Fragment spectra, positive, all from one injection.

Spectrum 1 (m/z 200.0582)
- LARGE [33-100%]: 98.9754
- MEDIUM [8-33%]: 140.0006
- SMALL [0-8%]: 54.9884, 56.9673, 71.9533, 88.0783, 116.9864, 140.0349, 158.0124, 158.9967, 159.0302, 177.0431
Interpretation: Probably not a sample metabolite as such: calcium adduct ion, CaC7H14NO3+. RT 1.1 min.

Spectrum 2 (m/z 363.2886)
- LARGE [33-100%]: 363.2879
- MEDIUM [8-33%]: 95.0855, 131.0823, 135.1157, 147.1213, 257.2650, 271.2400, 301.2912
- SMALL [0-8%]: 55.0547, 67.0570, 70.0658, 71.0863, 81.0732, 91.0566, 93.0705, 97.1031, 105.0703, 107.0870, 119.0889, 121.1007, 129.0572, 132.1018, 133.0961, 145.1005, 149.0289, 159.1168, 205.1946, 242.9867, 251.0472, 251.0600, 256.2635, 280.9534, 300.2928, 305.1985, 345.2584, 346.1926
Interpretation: Small ions: 159.1168 C12H15+, 133.0961 C5H13N2O2+, 105.0703 C8H9+, 95.0855 C7H11+, 93.0705 C7H9+, 71.0863 C5H11+, 70.0658 C4H8N+, 55.0547 C4H7+. Formula: undetermined. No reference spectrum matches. RT 1.1 min.

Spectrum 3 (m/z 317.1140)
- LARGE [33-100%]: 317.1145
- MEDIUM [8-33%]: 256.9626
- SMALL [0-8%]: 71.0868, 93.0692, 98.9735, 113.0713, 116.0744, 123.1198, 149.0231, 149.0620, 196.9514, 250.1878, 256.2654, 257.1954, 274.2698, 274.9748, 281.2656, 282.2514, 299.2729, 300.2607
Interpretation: Small ions: 113.0713 C5H9N2O+, 71.0868 C5H11+. Formula: undetermined. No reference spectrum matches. RT 1.1 min.

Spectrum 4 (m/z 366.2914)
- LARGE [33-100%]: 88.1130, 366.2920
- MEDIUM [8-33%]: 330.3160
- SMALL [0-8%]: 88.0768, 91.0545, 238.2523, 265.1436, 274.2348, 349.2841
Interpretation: Losses from the precursor: HCl to 330.3160. Small ions: 88.1130 C5H14N+. Ranked ion formulas (unconfirmed): C24H36N3+ (59% of fragment height). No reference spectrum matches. RT 1.2 min.

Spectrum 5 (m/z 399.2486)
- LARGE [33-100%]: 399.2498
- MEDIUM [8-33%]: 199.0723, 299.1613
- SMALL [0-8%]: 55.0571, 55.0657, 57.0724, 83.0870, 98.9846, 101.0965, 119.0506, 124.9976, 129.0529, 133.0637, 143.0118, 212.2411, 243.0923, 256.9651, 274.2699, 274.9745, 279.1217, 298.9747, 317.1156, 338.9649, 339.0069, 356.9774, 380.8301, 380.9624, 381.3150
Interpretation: [M+H]+ of C18H39O7P; best candidate, uncertain: Tri(butoxyethyl)phosphate, CCCCOCCOP(=O)(OCCOCCCC)OCCOCCCC. Class: Organic phosphoric acids and derivatives. RT 1.2 min.
Chance of each structure for C18H39O7P [M+H]+: Tri(butoxyethyl)phosphate, CCCCOCCOP(=O)(OCCOCCCC)OCCOCCCC, p=0.67; tris[1-(2-methylpropoxy)ethyl] phosphate, CC(C)COC(C)OP(=O)(OC(C)OCC(C)C)OC(C)OCC(C)C, p=0.07; something else, p=0.26

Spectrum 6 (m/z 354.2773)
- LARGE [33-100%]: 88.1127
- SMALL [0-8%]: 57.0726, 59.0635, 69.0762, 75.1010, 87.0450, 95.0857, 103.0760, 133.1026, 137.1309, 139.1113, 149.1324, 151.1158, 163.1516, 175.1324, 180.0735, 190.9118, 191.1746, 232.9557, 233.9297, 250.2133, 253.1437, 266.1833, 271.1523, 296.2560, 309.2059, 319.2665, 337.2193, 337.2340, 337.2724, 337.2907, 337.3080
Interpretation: Small ions: 103.0760 C5H11O2+, 88.1127 C5H14N+. Ranked ion formulas (unconfirmed): C24H36NO+ (38% of fragment height). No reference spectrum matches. RT 1.2 min.

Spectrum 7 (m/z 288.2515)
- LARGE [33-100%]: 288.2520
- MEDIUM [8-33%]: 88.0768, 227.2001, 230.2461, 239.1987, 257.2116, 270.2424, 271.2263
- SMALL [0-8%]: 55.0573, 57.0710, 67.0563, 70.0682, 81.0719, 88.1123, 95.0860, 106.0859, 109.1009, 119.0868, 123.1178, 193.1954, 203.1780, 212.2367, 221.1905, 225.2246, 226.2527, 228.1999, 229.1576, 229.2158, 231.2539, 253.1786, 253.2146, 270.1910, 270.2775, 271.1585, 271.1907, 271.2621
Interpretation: Losses from the precursor: NH3 to 271.2263, H2O to 270.2424, H2O + NH3 to 253.2146. [M+H]+ of C16H33NO3; a weak lead is Lauryl diethanolamide, CCCCCCCCCCCC(=O)N(CCO)CCO or something close to it. RT 1.3 min.
Chance of each structure for C16H33NO3 [M+H]+: Lauryl diethanolamide, CCCCCCCCCCCC(=O)N(CCO)CCO, p=0.48; something else, p=0.52

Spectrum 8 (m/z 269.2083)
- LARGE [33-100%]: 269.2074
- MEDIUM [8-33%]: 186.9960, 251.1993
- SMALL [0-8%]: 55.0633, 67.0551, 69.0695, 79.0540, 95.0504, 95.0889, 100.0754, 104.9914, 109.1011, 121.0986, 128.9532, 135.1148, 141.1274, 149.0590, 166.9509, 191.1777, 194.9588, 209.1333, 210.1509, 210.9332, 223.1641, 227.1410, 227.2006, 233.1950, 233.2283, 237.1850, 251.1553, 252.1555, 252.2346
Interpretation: Small ions: 69.0695 C5H9+, 67.0551 C5H7+. Formula: undetermined. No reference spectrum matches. RT 1.3 min.

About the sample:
Species: Homo sapiens
Genotype: empty vector
Dose: 200 uM
Strain: Huh7 Lok cell line
Time: 24 h
Treatment: oleic acid
Material: cells
Method: QTOF positive mode
Medium: delipidated serum DMEM
Title: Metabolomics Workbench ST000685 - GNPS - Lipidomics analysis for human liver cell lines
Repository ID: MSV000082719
